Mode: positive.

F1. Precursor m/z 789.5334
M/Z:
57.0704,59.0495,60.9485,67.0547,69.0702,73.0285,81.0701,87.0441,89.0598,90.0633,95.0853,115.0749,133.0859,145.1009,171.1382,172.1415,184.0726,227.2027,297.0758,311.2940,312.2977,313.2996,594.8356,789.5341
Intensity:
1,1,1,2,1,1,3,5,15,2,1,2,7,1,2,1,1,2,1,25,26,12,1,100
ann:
C4H9+,C3H7O+,-,C5H7+,C5H9+,C3H5O2+,C6H9+,C4H7O2+,C4H9O2+,-,C7H11+,C6H11O2+,-,C11H13+,C10H19O2+,-,-,-,-,C20H39O2+,-,-,-,C40H78NaO13+ precursor
Assignment: Likely formula C40H78O13 ([M+Na]+, ion C40H78NaO13+). This ion alone may not settle the call. Eluted at 514 s.

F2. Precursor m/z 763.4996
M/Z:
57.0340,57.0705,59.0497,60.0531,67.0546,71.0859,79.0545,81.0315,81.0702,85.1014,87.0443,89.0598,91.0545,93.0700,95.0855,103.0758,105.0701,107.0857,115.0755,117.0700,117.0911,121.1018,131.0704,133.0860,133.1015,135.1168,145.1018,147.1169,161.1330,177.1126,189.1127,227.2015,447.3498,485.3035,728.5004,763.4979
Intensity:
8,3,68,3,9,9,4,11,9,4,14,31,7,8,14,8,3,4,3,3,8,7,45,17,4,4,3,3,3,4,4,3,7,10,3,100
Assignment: Fragments with one fitting formula: 135.1168 C10H15+, 131.0704 C6H11O3+, 121.1018 C9H13+, 117.0911 C6H13O2+, 107.0857 C8H11+, 103.0758 C5H11O2+, 95.0855 C7H11+, 93.0700 C7H9+, 91.0545 C7H7+, 89.0598 C4H9O2+, 87.0443 C4H7O2+, 85.1014 C6H13+, 81.0702 C6H9+, 79.0545 C6H7+, 71.0859 C5H11+, 67.0546 C5H7+, 59.0497 C3H7O+, 57.0340 C3H5O+. Formula: undetermined. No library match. Eluted at 514 s.

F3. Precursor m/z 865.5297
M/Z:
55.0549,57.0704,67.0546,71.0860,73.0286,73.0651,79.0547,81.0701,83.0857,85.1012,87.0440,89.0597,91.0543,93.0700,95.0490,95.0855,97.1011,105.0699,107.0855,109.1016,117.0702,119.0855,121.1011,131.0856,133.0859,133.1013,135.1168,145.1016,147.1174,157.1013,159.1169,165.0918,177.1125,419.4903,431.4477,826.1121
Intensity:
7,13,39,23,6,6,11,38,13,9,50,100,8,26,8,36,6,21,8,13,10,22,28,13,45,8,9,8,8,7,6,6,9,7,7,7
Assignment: Fragments with one fitting formula: 165.0918 C10H13O2+, 159.1169 C12H15+, 157.1013 C12H13+, 147.1174 C11H15+, 145.1016 C11H13+, 135.1168 C10H15+, 131.0856 C10H11+, 121.1011 C9H13+, 119.0855 C9H11+, 117.0702 C9H9+, 109.1016 C8H13+, 107.0855 C8H11+, 105.0699 C8H9+, 97.1011 C7H13+, 95.0855 C7H11+, 93.0700 C7H9+, 91.0543 C7H7+, 89.0597 C4H9O2+, 87.0440 C4H7O2+, 85.1012 C6H13+, 83.0857 C6H11+, 81.0701 C6H9+, 79.0547 C6H7+, 73.0651 C4H9O+, 73.0286 C3H5O2+, 71.0860 C5H11+, 67.0546 C5H7+, 57.0704 C4H9+, 55.0549 C4H7+. Formula: undetermined. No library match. Eluted at 515 s.

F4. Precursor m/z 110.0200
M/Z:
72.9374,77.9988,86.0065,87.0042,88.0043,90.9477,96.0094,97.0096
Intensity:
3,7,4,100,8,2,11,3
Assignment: Reads as magnesium adduct ion (MgC2H4N3O+). This scan alone may not settle the call. Eluted at 515 s.

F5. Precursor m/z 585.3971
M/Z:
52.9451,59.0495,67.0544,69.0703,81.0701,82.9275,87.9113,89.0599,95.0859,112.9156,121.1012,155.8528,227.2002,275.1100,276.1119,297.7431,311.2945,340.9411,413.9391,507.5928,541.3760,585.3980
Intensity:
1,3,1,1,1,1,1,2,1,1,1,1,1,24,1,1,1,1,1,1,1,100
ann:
-,C3H7O+,-,-,-,-,-,C4H9O2+,C7H11+,-,-,-,-,C10H20NaO7+,-,-,-,-,-,-,-,C30H58NaO9+ precursor
Assignment: [M+Na]+ of C30H58O9; a weak lead is CCCCCCCCCCCCCCCCCC(=O)OCCOCCOCCOCCOCCOCC(=O)O or something close to it. Eluted at 515 s.
Structure candidates for C30H58O9 [M+Na]+, most likely first: CCCCCCCCCCCCCCCCCC(=O)OCCOCCOCCOCCOCCOCC(=O)O (0.64); something else (0.36)

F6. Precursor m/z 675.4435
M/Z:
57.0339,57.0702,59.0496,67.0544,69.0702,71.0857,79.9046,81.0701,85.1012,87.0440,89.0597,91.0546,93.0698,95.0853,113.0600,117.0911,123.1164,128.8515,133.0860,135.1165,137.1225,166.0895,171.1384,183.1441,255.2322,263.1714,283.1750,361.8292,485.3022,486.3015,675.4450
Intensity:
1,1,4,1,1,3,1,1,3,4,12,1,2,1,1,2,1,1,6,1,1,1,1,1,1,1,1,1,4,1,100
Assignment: Fragments with one fitting formula: 171.1384 C10H19O2+, 135.1165 C10H15+, 117.0911 C6H13O2+, 113.0600 C6H9O2+, 95.0853 C7H11+, 93.0698 C7H9+, 91.0546 C7H7+, 89.0597 C4H9O2+, 87.0440 C4H7O2+, 85.1012 C6H13+, 81.0701 C6H9+, 71.0857 C5H11+, 69.0702 C5H9+, 67.0544 C5H7+, 59.0496 C3H7O+, 57.0702 C4H9+, 57.0339 C3H5O+. Formula: undetermined. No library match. Eluted at 517 s.

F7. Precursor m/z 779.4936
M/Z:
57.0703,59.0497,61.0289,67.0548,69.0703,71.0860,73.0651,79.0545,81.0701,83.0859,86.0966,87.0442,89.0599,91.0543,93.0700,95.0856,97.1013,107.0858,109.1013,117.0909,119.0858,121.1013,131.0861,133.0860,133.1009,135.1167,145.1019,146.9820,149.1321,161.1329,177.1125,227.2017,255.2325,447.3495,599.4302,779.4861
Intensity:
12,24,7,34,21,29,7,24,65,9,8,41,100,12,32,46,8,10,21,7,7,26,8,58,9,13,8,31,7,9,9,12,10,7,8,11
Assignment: Fragments with one fitting formula: 161.1329 C12H17+, 149.1321 C11H17+, 145.1019 C11H13+, 135.1167 C10H15+, 131.0861 C10H11+, 121.1013 C9H13+, 119.0858 C9H11+, 109.1013 C8H13+, 107.0858 C8H11+, 97.1013 C7H13+, 95.0856 C7H11+, 93.0700 C7H9+, 91.0543 C7H7+, 89.0599 C4H9O2+, 87.0442 C4H7O2+, 86.0966 C5H12N+, 83.0859 C6H11+, 81.0701 C6H9+, 79.0545 C6H7+, 73.0651 C4H9O+, 71.0860 C5H11+, 69.0703 C5H9+, 67.0548 C5H7+, 61.0289 C2H5O2+, 59.0497 C3H7O+, 57.0703 C4H9+. Formula: undetermined. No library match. Eluted at 518 s.

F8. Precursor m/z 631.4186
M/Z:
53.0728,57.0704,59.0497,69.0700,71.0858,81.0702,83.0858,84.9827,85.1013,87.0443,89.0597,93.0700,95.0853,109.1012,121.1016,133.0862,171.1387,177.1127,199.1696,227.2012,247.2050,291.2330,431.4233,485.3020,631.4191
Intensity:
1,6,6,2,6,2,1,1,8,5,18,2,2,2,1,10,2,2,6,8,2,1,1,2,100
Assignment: Fragments with one fitting formula: 171.1387 C10H19O2+, 121.1016 C9H13+, 109.1012 C8H13+, 95.0853 C7H11+, 93.0700 C7H9+, 89.0597 C4H9O2+, 87.0443 C4H7O2+, 85.1013 C6H13+, 83.0858 C6H11+, 81.0702 C6H9+, 71.0858 C5H11+, 69.0700 C5H9+, 59.0497 C3H7O+, 57.0704 C4H9+. Ranked ion formulas (unconfirmed): C37H59O8+ (score 0.44, explains 97%). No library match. Eluted at 519 s.

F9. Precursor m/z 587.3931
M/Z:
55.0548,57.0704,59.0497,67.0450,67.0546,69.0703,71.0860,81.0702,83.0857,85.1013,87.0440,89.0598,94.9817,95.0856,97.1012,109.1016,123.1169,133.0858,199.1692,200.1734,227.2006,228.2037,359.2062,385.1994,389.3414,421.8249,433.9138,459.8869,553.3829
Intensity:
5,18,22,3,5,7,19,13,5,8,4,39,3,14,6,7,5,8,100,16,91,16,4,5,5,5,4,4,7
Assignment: Ranked ion formulas (unconfirmed): C35H55O7+ (score 0.72, explains 87%). If C35H55O7+: main product ions: 389.3414 C26H45O2+, 385.1994 C23H29O5+, 359.2062 C18H31O7+, 227.2006 C14H27O2+, 199.1692 C12H23O2+, 123.1169 C9H15+, 109.1016 C8H13+, 97.1012 C7H13+, 95.0856 C7H11+, 85.1013 C6H13+, 83.0857 C6H11+, 81.0702 C6H9+, 71.0860 C5H11+, 69.0703 C5H9+, 67.0546 C5H7+, 59.0497 C3H7O+, 57.0704 C4H9+, 55.0548 C4H7+. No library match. Eluted at 521 s.

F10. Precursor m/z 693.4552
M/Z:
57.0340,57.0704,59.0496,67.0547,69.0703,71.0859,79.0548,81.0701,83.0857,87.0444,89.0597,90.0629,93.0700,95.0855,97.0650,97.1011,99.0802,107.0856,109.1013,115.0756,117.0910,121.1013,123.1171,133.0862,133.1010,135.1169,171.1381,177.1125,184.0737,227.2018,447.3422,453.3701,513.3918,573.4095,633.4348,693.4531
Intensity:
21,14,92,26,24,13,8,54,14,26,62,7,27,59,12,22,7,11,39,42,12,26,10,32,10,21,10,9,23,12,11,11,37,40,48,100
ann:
C3H5O+,C4H9+,C3H7O+,C5H7+,C5H9+,C5H11+,C6H7+,C6H9+,C6H11+,C4H7O2+,-,-,C7H9+,C7H11+,C6H9O+,C7H13+,C6H11O+,C8H11+,C8H13+,C6H11O2+,C6H13O2+,C9H13+,C9H15+,-,-,C10H15+,C10H19O2+,-,C9H12O4+•,C14H27O2+,C26H48NaO4+,C29H50NaO2+,C31H54NaO4+,C33H58NaO6+,C35H62NaO8+,C37H66NaO10+ precursor
Assignment: Likely formula C37H66O10 ([M+Na]+, ion C37H66NaO10+). Eluted at 526 s.

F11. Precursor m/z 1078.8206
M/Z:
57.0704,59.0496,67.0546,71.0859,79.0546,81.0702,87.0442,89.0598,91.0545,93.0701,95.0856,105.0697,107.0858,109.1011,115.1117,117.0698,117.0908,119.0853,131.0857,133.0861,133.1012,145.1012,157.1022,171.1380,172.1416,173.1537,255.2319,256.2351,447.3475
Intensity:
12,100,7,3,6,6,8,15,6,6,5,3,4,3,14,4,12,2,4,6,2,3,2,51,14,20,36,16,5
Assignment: Fragments with one fitting formula: 173.1537 C10H21O2+, 171.1380 C10H19O2+, 115.1117 C7H15O+, 95.0856 C7H11+, 93.0701 C7H9+, 91.0545 C7H7+, 89.0598 C4H9O2+, 87.0442 C4H7O2+, 81.0702 C6H9+, 79.0546 C6H7+, 67.0546 C5H7+, 59.0496 C3H7O+, 57.0704 C4H9+. Formula: undetermined. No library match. Eluted at 526 s.

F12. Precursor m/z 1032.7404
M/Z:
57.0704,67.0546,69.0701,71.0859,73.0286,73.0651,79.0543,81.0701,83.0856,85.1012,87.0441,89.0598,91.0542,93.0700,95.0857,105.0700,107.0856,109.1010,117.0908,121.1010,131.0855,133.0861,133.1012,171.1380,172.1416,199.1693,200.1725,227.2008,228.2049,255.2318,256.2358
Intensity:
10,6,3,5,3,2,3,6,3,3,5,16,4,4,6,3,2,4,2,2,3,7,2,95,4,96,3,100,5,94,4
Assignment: Fragments with one fitting formula: 171.1380 C10H19O2+, 95.0857 C7H11+, 89.0598 C4H9O2+, 81.0701 C6H9+, 71.0859 C5H11+, 67.0546 C5H7+, 57.0704 C4H9+. Formula: undetermined. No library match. Eluted at 528 s.

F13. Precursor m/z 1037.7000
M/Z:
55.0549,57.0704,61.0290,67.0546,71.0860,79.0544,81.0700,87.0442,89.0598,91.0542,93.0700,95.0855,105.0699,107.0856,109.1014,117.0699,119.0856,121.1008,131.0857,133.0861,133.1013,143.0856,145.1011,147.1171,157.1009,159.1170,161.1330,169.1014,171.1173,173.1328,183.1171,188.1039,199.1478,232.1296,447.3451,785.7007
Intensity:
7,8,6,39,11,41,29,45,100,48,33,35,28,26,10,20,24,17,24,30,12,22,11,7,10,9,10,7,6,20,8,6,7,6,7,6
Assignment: Fragments with one fitting formula: 173.1328 C13H17+, 171.1173 C13H15+, 169.1014 C13H13+, 161.1330 C12H17+, 159.1170 C12H15+, 157.1009 C12H13+, 147.1171 C11H15+, 145.1011 C11H13+, 143.0856 C11H11+, 131.0857 C10H11+, 121.1008 C9H13+, 119.0856 C9H11+, 117.0699 C9H9+, 109.1014 C8H13+, 107.0856 C8H11+, 105.0699 C8H9+, 95.0855 C7H11+, 93.0700 C7H9+, 91.0542 C7H7+, 89.0598 C4H9O2+, 87.0442 C4H7O2+, 81.0700 C6H9+, 79.0544 C6H7+, 71.0860 C5H11+, 67.0546 C5H7+, 61.0290 C2H5O2+, 57.0704 C4H9+, 55.0549 C4H7+. Formula: undetermined. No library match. Eluted at 529 s.

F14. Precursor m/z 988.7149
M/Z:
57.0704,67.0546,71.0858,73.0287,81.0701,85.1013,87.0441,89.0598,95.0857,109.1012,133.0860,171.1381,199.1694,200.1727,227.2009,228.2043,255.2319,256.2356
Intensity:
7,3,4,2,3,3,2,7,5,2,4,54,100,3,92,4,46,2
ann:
C4H9+,-,C5H11+,-,-,-,-,C4H9O2+,C7H11+,-,-,C10H19O2+,C12H23O2+,-,C14H27O2+,-,C16H31O2+,-
Assignment: Likely formula C50H98O17 ([M+NH4]+, ion C50H102NO17+). Eluted at 530 s.
Structure candidates for C50H98O17 [M+NH4]+, most likely first: CCCCCCCCCCCC(=O)OCCOCCOCCOCCOCCOCCOCCOCCOCCOCCOCCOCCOCCOCCOC(=O)CCCCCCCCC (in silico) (0.16); something else (0.84)

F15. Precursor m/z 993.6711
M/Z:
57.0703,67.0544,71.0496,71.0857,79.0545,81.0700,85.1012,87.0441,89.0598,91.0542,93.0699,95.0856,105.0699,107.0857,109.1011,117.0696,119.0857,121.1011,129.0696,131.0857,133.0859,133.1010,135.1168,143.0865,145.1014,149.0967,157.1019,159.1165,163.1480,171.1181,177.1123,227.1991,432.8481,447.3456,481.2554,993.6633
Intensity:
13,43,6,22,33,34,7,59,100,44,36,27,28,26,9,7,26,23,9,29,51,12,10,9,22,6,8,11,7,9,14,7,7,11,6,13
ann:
C4H9+,C5H7+,C4H7O+,C5H11+,C6H7+,C6H9+,C6H13+,C4H7O2+,C4H9O2+,C7H7+,C7H9+,C7H11+,C8H9+,C8H11+,C8H13+,C9H9+,C9H11+,C9H13+,C10H9+,C10H11+,-,-,C10H15+,C11H11+,C11H13+,C10H13O+,C12H13+,C12H15+,C12H19+,-,C8H17O4+,-,-,-,-,C50H98NaO17+ precursor
Assignment: Likely formula C50H98O17 ([M+Na]+, ion C50H98NaO17+). This ion alone may not settle the call. Eluted at 530 s.

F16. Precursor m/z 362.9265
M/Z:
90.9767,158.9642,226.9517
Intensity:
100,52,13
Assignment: Reads as salt cluster ion (C5H5O10Na6+). Eluted at 530 s.

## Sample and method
Sample origin: Homo sapiens
Instrument: Q Exactive
Study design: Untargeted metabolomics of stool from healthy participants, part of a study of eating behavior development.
Clinical group: healthy
Material: stool
Extract: ethanol-water (9:1)
Method: C18 RP-UHPLC, Q Exactive, positive mode
Title: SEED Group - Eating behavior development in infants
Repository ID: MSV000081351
